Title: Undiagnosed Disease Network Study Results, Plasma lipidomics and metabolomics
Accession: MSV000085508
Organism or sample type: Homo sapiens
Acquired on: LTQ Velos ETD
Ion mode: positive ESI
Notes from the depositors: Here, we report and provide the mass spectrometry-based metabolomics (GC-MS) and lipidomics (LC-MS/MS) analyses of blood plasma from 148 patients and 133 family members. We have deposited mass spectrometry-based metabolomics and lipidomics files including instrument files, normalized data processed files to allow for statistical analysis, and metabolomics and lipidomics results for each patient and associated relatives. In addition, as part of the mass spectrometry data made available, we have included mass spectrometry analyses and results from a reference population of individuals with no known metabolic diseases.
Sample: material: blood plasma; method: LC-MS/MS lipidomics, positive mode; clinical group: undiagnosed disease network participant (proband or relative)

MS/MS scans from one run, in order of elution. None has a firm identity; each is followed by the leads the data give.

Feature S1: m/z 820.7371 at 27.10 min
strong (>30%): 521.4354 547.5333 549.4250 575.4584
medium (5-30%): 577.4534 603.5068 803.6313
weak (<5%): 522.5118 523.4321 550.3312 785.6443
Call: Composition C51H98NO6+; not identified further. This scan alone may not settle the call. Some main peaks are unassigned, so the spectrum may be mixed.

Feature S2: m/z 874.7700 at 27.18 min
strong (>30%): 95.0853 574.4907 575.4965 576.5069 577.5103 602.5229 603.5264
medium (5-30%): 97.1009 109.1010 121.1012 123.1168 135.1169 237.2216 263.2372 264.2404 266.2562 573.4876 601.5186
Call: Small ions: 135.1169 C10H15+, 123.1168 C9H15+, 121.1012 C9H13+, 109.1010 C8H13+, 97.1009 C7H13+, 95.0853 C7H11+. No confident formula. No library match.

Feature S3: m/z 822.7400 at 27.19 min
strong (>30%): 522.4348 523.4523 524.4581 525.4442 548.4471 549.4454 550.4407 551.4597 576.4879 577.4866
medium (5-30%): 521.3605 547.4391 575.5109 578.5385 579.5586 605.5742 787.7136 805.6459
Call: Tentative composition C51H98NO6+. What was isolated is the M+2 isotope of that ion.

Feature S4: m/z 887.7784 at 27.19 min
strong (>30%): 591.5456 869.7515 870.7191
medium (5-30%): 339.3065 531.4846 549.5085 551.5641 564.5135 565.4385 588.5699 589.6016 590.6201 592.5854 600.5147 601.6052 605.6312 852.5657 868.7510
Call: Tentative composition C55H103N2O6+. Another ion of the same compound would help confirm this.

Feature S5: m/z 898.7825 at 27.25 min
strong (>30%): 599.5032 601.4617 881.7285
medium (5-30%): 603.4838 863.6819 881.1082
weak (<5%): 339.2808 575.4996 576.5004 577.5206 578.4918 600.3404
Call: Tentative composition C57H104NO6+. Some main peaks are unassigned, so the spectrum may be mixed.

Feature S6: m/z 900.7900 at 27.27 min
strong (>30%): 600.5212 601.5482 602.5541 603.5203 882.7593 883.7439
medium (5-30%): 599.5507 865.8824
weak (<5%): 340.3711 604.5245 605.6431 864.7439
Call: Tentative composition C57H104NO6+. What was isolated is the M+2 isotope of that ion.

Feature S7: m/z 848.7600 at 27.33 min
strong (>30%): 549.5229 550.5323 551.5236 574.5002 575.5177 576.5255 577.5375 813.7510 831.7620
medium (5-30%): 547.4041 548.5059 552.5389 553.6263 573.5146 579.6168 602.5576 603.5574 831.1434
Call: Tentative composition C53H100NO6+. What was isolated is the M+2 isotope of that ion.

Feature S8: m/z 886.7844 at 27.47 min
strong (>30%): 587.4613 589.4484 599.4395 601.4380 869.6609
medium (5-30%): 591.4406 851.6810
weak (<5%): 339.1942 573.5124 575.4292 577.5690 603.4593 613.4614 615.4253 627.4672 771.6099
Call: Tentative composition C56H104NO6+. Some main peaks are unassigned, so the spectrum may be mixed.

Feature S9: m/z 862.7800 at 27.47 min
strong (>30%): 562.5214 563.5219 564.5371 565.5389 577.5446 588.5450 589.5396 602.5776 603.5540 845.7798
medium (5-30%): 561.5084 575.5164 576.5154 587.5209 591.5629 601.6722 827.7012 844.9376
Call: Tentative composition C54H102NO6+. What was isolated is the M+2 isotope of that ion.

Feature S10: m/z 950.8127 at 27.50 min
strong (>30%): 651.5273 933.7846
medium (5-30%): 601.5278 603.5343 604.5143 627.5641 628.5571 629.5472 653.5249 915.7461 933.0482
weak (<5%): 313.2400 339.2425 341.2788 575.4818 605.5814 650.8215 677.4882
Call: Tentative composition C61H108NO6+.

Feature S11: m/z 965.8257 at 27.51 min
strong (>30%): 947.8166 [C61H107N2O5+] 948.7286
medium (5-30%): 561.4575 563.4382 573.4582 601.5687 603.8181 617.6337 [C41H81N2O+] 643.7116 [C46H91+] 644.6409 649.4549 683.3920 880.7032 904.8547 905.7684 [C58H101N2O5+] 930.2094 931.1728 947.0218
Call: Tentative composition C61H109N2O6+. Another ion of the same compound would help confirm this.

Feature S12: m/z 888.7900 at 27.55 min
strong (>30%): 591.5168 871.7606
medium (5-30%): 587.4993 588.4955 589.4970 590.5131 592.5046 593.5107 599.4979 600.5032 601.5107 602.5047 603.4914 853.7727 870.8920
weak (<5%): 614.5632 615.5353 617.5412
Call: Tentative composition C56H104NO6+. What was isolated is the M+2 isotope of that ion.

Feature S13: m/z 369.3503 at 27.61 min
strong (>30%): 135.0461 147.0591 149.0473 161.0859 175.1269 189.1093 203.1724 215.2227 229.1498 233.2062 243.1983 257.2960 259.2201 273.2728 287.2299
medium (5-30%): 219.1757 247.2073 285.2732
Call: Composition C27H45+; not identified further. This scan alone may not settle the call. Some main peaks are unassigned, so the spectrum may be mixed.

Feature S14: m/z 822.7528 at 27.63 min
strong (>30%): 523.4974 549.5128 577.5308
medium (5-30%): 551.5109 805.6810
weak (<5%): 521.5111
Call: Tentative composition C51H100NO6+.

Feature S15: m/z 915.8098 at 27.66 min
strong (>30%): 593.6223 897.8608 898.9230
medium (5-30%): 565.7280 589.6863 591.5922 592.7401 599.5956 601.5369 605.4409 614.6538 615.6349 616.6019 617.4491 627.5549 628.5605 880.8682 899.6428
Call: Tentative composition C57H107N2O6+. Another ion of the same compound would help confirm this.

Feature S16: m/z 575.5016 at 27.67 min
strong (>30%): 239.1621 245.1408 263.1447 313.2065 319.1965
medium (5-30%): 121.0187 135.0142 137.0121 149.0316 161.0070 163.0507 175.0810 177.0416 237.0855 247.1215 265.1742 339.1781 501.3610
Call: Composition C37H67O4+; not identified further. This scan alone may not settle the call. Some main peaks are unassigned, so the spectrum may be mixed.

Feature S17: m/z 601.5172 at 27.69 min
strong (>30%): 95.0854 [C7H11+] 601.5199 [precursor]
medium (5-30%): 93.0697 [C7H9+] 97.1011 [C7H13+] 107.0856 [C8H11+] 109.1012 [C8H13+] 111.1169 [C8H15+] 121.1013 [C9H13+] 123.1170 [C9H15+] 135.1171 [C10H15+] 137.1327 [C10H17+] 149.1327 [C11H17+] 163.1484 [C12H19+] 245.2268 [C18H29+] 247.2424 [C18H31+] 263.2375 [C18H31O+] 265.2528 [C18H33O+] 545.4941 [C36H65O3+]
Call: C39H69O4+; most likely C39H70O5 as [M+H-H2O]+. No structure assigned.

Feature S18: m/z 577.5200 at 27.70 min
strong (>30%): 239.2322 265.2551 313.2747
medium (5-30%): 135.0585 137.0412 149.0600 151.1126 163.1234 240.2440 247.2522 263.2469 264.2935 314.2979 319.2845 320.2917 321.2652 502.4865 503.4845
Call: Composition C37H69O4+; not identified further. This scan alone may not settle the call.

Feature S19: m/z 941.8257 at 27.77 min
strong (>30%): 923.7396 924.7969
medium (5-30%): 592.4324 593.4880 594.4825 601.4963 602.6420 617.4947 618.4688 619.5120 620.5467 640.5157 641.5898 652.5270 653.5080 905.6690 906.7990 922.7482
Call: Composition C59H109N2O6+; not identified further. Another ion of the same compound would help confirm this.

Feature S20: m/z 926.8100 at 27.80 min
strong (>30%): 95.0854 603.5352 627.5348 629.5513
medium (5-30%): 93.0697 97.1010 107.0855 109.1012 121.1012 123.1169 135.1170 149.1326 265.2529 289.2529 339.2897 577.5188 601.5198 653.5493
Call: Tentative composition C59H106NO6+.

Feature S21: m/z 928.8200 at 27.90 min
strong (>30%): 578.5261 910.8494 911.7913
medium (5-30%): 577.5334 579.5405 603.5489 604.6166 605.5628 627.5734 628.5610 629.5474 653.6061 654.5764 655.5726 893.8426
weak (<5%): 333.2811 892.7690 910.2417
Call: Tentative composition C59H108NO6+. What was isolated is the M+2 isotope of that ion.

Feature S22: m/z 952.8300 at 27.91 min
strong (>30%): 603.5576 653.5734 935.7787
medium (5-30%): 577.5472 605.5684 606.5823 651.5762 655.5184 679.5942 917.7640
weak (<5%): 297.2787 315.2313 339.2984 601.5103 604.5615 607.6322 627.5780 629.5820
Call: Composition C61H110NO6+; not identified further. This scan alone may not settle the call. Some main peaks are unassigned, so the spectrum may be mixed.

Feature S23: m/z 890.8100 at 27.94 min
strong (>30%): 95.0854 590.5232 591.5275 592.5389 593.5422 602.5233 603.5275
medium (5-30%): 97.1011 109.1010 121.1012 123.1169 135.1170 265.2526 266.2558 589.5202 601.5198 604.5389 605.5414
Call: Composition C56H106NO6+; not identified further. What was isolated is the M+2 isotope of that ion.

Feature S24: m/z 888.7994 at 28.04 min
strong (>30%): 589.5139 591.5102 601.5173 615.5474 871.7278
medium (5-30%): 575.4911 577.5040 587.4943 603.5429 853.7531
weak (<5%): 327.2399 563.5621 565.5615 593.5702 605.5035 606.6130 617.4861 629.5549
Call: Composition C56H106NO6+; not identified further.

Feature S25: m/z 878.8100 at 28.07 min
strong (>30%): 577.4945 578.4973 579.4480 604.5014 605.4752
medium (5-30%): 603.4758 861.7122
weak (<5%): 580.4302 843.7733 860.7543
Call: Tentative composition C55H106NO6+. What was isolated is the M+2 isotope of that ion.
